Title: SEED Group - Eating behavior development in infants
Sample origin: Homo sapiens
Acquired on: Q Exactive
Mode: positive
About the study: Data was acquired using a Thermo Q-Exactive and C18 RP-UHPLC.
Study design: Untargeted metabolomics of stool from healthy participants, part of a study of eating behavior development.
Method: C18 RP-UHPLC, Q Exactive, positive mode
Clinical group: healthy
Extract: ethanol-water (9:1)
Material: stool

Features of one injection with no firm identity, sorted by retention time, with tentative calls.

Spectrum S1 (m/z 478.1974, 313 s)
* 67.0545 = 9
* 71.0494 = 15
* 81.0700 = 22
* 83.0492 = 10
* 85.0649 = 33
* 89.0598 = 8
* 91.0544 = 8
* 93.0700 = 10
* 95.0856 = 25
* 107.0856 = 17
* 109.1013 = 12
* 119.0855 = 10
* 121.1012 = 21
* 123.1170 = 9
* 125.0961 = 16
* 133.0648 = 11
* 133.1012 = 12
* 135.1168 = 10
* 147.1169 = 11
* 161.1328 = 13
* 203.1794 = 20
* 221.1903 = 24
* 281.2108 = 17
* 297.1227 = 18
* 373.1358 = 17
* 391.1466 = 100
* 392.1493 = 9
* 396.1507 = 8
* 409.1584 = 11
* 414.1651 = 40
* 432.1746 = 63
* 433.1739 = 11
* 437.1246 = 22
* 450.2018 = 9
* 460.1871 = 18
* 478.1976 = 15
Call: Tentative composition C26H28N3O6+. A better scan would help confirm this. (p = 0.67).
Assigned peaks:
67.0545 = C5H7+
71.0494 = C4H7O+
81.0700 = C6H9+
83.0492 = C5H7O+
85.0649 = C5H9O+
91.0544 = C7H7+
93.0700 = C7H9+
95.0856 = C7H11+
107.0856 = C8H11+
109.1013 = C8H13+
119.0855 = C9H11+
121.1012 = C9H13+
123.1170 = C9H15+
125.0961 = C8H13O+
133.0648 = C9H9O+
135.1168 = C10H15+
147.1169 = C11H15+
161.1328 = C12H17+
297.1227 = C17H17N2O3+
414.1651 = C21H24N3O6+
433.1739 = C25H25N2O5+
450.2018 = C25H28N3O5+
460.1871 = C26H26N3O5+
478.1976 = precursor

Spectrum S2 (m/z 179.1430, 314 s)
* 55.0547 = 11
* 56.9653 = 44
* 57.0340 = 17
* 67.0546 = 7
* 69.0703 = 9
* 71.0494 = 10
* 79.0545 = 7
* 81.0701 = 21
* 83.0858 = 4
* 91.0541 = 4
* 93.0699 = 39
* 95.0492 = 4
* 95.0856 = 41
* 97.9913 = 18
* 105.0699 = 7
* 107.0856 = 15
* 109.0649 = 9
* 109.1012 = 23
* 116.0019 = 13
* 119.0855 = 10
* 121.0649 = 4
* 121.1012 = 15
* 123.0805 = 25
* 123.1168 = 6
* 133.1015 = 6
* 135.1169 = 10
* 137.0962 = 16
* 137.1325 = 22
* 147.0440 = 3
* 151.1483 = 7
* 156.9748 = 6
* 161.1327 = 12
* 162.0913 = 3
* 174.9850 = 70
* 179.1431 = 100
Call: Ion formula C12H19O+; adduct and structure open. (p = 1.00).
Assigned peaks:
55.0547 = C4H7+
57.0340 = C3H5O+
67.0546 = C5H7+
69.0703 = C5H9+
71.0494 = C4H7O+
79.0545 = C6H7+
81.0701 = C6H9+
83.0858 = C6H11+
91.0541 = C7H7+
93.0699 = C7H9+
95.0492 = C6H7O+
95.0856 = C7H11+
105.0699 = C8H9+
107.0856 = C8H11+
109.0649 = C7H9O+
109.1012 = C8H13+
119.0855 = C9H11+
121.0649 = C8H9O+
121.1012 = C9H13+
123.0805 = C8H11O+
123.1168 = C9H15+
135.1169 = C10H15+
137.0962 = C9H13O+
137.1325 = C10H17+
151.1483 = C11H19+
161.1327 = C12H17+
179.1431 = precursor

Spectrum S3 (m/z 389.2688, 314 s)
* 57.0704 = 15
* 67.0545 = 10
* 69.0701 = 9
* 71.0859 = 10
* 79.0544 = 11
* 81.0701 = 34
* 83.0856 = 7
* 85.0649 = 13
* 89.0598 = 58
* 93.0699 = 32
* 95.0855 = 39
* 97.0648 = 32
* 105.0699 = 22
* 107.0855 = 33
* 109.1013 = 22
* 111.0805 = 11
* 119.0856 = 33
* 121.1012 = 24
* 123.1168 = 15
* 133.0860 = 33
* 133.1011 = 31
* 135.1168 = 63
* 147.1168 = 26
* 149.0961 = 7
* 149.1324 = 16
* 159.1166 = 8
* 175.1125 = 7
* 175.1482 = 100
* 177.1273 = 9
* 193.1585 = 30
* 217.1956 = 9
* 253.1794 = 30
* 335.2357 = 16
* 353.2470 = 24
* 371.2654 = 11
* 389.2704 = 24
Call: [M+H]+ of C24H36O4; a weak lead is 7alpha-hydroxy-3-oxochol-4-en-24-oate, CC(CCC(=O)O)C1CCC2C3C(O)CC4=CC(=O)CCC4(C)C3CCC12C or something close to it. Class: Steroids and steroid derivatives. (p = 0.68).
Candidates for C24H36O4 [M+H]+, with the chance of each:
7alpha-hydroxy-3-oxochol-4-en-24-oate, CC(CCC(=O)O)C1CCC2C3C(O)CC4=CC(=O)CCC4(C)C3CCC12C (13%)
other (87%)
Assigned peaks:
57.0704 = C4H9+
67.0545 = C5H7+
69.0701 = C5H9+
71.0859 = C5H11+
79.0544 = C6H7+
81.0701 = C6H9+
83.0856 = C6H11+
85.0649 = C5H9O+
93.0699 = C7H9+
95.0855 = C7H11+
97.0648 = C6H9O+
105.0699 = C8H9+
107.0855 = C8H11+
109.1013 = C8H13+
111.0805 = C7H11O+
119.0856 = C9H11+
121.1012 = C9H13+
123.1168 = C9H15+
135.1168 = C10H15+
147.1168 = C11H15+
149.0961 = C10H13O+
149.1324 = C11H17+
159.1166 = C12H15+
175.1125 = C12H15O+
175.1482 = C13H19+
177.1273 = C12H17O+
193.1585 = C13H21O+
217.1956 = C16H25+
253.1794 = C15H25O3+
335.2357 = C24H31O+
353.2470 = C24H33O2+
389.2704 = precursor

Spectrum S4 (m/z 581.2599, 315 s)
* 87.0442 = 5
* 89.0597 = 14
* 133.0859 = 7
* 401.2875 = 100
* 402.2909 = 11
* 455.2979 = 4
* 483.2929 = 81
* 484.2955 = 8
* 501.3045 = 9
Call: Tentative composition C24H46NaO12S+. (p = 0.74).
Assigned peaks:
87.0442 = C4H7O2+
89.0597 = C4H9O2+
401.2875 = C20H42NaO6+
455.2979 = C23H44NaO7+
483.2929 = C24H44NaO8+
501.3045 = C24H46NaO9+

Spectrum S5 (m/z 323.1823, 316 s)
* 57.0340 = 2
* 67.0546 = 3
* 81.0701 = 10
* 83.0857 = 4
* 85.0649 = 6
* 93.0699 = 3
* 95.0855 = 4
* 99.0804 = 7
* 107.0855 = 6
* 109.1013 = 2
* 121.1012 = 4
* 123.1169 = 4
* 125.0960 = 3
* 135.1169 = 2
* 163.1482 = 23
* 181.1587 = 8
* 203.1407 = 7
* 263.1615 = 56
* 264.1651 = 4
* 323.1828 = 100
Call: C16H28NaO5+; most likely C16H28O5 as [M+Na]+. No structure assigned. (p = 0.78).
Assigned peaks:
57.0340 = C3H5O+
67.0546 = C5H7+
81.0701 = C6H9+
83.0857 = C6H11+
85.0649 = C5H9O+
93.0699 = C7H9+
95.0855 = C7H11+
99.0804 = C6H11O+
107.0855 = C8H11+
109.1013 = C8H13+
121.1012 = C9H13+
123.1169 = C9H15+
125.0960 = C8H13O+
135.1169 = C10H15+
163.1482 = C12H19+
181.1587 = C12H21O+
203.1407 = C12H20NaO+
263.1615 = C14H24NaO3+
323.1828 = precursor

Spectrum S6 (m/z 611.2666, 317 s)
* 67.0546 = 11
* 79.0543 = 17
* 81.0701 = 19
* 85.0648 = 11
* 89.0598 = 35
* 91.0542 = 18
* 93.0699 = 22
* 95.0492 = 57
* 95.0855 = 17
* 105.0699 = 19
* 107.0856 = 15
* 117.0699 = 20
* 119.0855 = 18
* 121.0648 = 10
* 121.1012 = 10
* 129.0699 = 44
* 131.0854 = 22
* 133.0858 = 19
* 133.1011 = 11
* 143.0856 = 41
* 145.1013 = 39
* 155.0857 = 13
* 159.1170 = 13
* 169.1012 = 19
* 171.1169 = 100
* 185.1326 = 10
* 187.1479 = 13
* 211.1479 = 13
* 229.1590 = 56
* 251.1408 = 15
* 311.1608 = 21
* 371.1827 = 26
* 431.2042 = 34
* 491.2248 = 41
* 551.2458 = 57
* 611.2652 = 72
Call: Tentative composition C28H44NaO13+. (p = 0.59).
Assigned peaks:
67.0546 = C5H7+
79.0543 = C6H7+
81.0701 = C6H9+
85.0648 = C5H9O+
89.0598 = C4H9O2+
91.0542 = C7H7+
93.0699 = C7H9+
95.0492 = C6H7O+
95.0855 = C7H11+
105.0699 = C8H9+
107.0856 = C8H11+
117.0699 = C9H9+
119.0855 = C9H11+
121.0648 = C8H9O+
121.1012 = C9H13+
129.0699 = C10H9+
131.0854 = C10H11+
143.0856 = C11H11+
145.1013 = C11H13+
155.0857 = C12H11+
159.1170 = C12H15+
169.1012 = C13H13+
171.1169 = C13H15+
185.1326 = C14H17+
187.1479 = C14H19+
211.1479 = C16H19+
229.1590 = C16H21O+
251.1408 = C16H20NaO+
311.1608 = C18H24NaO3+
371.1827 = C20H28NaO5+
431.2042 = C22H32NaO7+
491.2248 = C24H36NaO9+
551.2458 = C26H40NaO11+
611.2652 = precursor

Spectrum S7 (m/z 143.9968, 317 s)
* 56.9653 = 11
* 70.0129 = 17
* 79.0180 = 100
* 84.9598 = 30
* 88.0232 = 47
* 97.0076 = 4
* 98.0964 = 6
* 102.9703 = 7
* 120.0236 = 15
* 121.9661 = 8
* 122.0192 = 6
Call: By mass alone: 79.0180 C5H3O+.

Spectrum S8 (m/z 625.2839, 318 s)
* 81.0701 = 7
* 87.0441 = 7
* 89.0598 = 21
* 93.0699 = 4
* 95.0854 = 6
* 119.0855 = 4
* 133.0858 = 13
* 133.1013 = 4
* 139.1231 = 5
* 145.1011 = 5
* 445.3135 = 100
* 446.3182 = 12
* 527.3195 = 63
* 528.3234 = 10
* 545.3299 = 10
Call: C26H50NaO13S+; most likely C26H50O13S as [M+Na]+. No structure assigned. Another ion of the same compound would help confirm this. (p = 0.88).
Assigned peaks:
81.0701 = C6H9+
87.0441 = C4H7O2+
89.0598 = C4H9O2+
93.0699 = C7H9+
95.0854 = C7H11+
119.0855 = C9H11+
145.1011 = C11H13+
445.3135 = C22H46NaO7+
527.3195 = C26H48NaO9+
545.3299 = C26H50NaO10+

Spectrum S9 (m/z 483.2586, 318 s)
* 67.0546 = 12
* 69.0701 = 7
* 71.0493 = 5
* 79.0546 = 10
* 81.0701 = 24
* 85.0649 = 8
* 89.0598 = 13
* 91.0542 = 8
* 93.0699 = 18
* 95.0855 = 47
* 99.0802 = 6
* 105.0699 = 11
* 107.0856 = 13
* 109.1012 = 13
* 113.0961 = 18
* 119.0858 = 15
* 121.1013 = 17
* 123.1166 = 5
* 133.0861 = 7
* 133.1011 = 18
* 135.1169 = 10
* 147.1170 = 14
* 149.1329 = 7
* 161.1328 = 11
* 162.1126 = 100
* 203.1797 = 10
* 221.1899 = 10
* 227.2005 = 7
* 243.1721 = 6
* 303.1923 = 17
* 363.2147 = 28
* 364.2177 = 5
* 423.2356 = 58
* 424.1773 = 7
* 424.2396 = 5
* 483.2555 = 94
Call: By mass alone: 162.1126 C7H16NO3+, 161.1328 C12H17+, 149.1329 C11H17+, 147.1170 C11H15+, 135.1169 C10H15+, 123.1166 C9H15+, 121.1013 C9H13+, 119.0858 C9H11+, 113.0961 C7H13O+, 109.1012 C8H13+, 107.0856 C8H11+, 105.0699 C8H9+, 95.0855 C7H11+, 93.0699 C7H9+, 91.0542 C7H7+, 89.0598 C4H9O2+, 85.0649 C5H9O+, 81.0701 C6H9+, 79.0546 C6H7+, 71.0493 C4H7O+, 69.0701 C5H9+, 67.0546 C5H7+.

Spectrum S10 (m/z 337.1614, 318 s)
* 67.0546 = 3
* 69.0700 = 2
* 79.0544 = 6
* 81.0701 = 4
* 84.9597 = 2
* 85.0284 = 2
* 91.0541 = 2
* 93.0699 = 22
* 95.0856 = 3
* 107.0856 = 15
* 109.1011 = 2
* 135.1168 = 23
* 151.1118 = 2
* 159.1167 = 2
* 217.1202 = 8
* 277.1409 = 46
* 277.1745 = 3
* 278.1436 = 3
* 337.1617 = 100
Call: C16H26NaO6+; most likely C16H26O6 as [M+Na]+. No structure assigned. (p = 0.73).
Candidates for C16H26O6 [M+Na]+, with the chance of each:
CC(=O)OCC(C)C1CC(OC(C)=O)C(C)C1COC(C)=O (24%)
CC(=O)OCC1(C)CCCC(OC(C)=O)C1(C)COC(C)=O (11%)
CC(=O)OC1CC(C)(C(C)C)CC(OC(C)=O)C1OC(C)=O (8%)
CC(=O)OCC(OC(C)=O)C(C)(C)C(C=C(C)C)OC(C)=O (8%)
other (49%)
Assigned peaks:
67.0546 = C5H7+
69.0700 = C5H9+
79.0544 = C6H7+
81.0701 = C6H9+
85.0284 = C4H5O2+
91.0541 = C7H7+
93.0699 = C7H9+
95.0856 = C7H11+
107.0856 = C8H11+
109.1011 = C8H13+
135.1168 = C10H15+
151.1118 = C10H15O+
159.1167 = C12H15+
217.1202 = C12H18NaO2+
277.1409 = C14H22NaO4+
337.1617 = precursor

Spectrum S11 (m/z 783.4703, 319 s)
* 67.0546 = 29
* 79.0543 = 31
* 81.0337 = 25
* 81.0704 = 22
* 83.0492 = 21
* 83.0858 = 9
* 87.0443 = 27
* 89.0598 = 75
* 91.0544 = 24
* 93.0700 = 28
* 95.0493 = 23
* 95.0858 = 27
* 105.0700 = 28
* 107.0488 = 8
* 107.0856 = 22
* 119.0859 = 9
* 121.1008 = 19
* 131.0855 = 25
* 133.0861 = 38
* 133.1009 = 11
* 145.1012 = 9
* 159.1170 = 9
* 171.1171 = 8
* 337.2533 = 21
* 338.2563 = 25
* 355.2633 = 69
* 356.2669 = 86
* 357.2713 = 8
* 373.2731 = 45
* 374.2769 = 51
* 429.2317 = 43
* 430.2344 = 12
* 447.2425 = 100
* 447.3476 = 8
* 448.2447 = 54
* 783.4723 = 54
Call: [M+Na]+ of C36H72O16; best candidate, uncertain: CCCCCCCC(=O)OCCOCCOCCOCCOCCOCCOCCOCCOCCOCCOCCOCCOCCOCCO. Class: Fatty Acyls. Another ion of the same compound would help confirm this. (p = 0.59).
Assigned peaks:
67.0546 = C5H7+
79.0543 = C6H7+
81.0337 = C5H5O+
81.0704 = C6H9+
83.0492 = C5H7O+
83.0858 = C6H11+
87.0443 = C4H7O2+
89.0598 = C4H9O2+
91.0544 = C7H7+
93.0700 = C7H9+
95.0493 = C6H7O+
95.0858 = C7H11+
105.0700 = C8H9+
107.0488 = C7H7O+
107.0856 = C8H11+
119.0859 = C9H11+
121.1008 = C9H13+
131.0855 = C10H11+
145.1012 = C11H13+
159.1170 = C12H15+
171.1171 = C13H15+
337.2533 = C24H33O+
355.2633 = C24H35O2+
429.2317 = C18H37O11+
447.2425 = C18H39O12+
783.4723 = precursor

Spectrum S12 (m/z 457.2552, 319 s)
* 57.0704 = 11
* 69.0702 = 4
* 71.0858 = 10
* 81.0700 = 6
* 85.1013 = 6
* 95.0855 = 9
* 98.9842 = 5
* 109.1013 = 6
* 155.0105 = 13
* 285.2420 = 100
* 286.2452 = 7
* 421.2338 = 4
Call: Tentatively the lipid LPG 14:0 (C20H41O9P, [M+H]+). (p = 0.66).
Assigned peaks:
57.0704 = C4H9+
69.0702 = C5H9+
71.0858 = C5H11+
81.0700 = C6H9+
85.1013 = C6H13+
95.0855 = C7H11+
98.9842 = H4O4P+
109.1013 = C8H13+
155.0105 = C3H8O5P+
285.2420 = C17H33O3+
421.2338 = C20H38O7P+

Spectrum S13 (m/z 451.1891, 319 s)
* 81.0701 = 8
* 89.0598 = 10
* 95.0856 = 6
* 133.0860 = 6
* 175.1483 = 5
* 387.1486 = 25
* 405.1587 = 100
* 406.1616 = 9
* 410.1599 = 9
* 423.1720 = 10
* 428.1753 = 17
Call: By mass alone: 95.0856 C7H11+, 89.0598 C4H9O2+, 81.0701 C6H9+.

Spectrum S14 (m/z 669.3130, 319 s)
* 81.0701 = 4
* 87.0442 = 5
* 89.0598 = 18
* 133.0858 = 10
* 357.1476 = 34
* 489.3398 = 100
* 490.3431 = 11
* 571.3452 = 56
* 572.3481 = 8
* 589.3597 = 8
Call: Tentative composition C28H54NaO14S+. (p = 0.51).
Assigned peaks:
81.0701 = C6H9+
87.0442 = C4H7O2+
89.0598 = C4H9O2+
571.3452 = C28H52NaO10+

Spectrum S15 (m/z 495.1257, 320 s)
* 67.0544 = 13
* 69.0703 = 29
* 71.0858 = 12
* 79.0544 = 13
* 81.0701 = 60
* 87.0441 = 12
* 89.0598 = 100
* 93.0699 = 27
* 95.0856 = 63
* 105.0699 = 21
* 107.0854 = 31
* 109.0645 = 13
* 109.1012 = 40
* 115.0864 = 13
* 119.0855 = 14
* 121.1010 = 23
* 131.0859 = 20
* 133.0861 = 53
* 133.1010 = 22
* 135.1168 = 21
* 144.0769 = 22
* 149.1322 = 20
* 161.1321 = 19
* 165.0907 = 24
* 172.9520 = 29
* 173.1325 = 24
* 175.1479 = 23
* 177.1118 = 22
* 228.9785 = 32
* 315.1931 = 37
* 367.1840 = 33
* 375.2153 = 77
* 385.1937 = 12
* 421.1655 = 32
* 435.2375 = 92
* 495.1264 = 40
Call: By mass alone: 173.1325 C13H17+, 161.1321 C12H17+, 149.1322 C11H17+, 135.1168 C10H15+, 131.0859 C10H11+, 121.1010 C9H13+, 119.0855 C9H11+, 115.0864 C5H11N2O+, 109.1012 C8H13+, 107.0854 C8H11+, 105.0699 C8H9+, 95.0856 C7H11+, 93.0699 C7H9+, 89.0598 C4H9O2+, 87.0441 C4H7O2+, 81.0701 C6H9+, 79.0544 C6H7+, 71.0858 C5H11+, 69.0703 C5H9+, 67.0544 C5H7+. Often a marker: 89.0598 (polyethylene glycol unit); isomers are possible.

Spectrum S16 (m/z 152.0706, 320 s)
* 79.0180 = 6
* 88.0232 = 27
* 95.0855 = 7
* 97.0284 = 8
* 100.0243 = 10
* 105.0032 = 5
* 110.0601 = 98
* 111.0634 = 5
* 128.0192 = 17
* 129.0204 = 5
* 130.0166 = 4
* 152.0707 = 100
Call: [M+H]+ of C8H9NO2; a weak lead is Acetaminophen, CC(=O)Nc1ccc(O)cc1 or something close to it. (p = 0.62).
Candidates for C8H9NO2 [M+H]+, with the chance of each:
Acetaminophen, CC(=O)Nc1ccc(O)cc1 (26%)
other (74%)
Assigned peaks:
79.0180 = C5H3O+
97.0284 = C5H5O2+
110.0601 = C6H8NO+
152.0707 = precursor
